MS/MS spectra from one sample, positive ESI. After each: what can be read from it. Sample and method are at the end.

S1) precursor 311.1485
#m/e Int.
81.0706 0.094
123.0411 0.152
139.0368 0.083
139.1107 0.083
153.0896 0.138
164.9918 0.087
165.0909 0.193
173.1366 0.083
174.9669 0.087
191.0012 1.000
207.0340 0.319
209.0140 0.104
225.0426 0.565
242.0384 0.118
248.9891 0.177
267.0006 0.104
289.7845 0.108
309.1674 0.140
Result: Likely siloxane background ion. A better scan would help confirm this. Estimated probability 0.93. tR 289 s.

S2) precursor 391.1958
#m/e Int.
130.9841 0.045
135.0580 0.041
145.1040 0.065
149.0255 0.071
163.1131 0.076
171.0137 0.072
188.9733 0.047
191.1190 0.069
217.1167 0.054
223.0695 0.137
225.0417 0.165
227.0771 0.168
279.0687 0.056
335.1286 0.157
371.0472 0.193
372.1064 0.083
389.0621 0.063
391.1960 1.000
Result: Not annotated. tR 290 s.

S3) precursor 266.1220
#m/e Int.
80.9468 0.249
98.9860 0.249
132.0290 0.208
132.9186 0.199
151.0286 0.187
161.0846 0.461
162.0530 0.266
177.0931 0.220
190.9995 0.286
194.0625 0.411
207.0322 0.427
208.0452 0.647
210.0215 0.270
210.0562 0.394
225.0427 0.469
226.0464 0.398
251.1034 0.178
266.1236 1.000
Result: Unassigned. tR 291 s.

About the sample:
Sample origin: Eggerthella sinensis
MS platform: maXis
Preparation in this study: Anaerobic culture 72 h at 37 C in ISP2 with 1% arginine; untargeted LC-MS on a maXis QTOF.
Medium: ISP2 with 1% arginine
Setting: anaerobic, 37 C
Strain: DSM16107
Method: maXis
Time: 72 h
Title: UCSF E lenta cultures of 30 isolates
Accession: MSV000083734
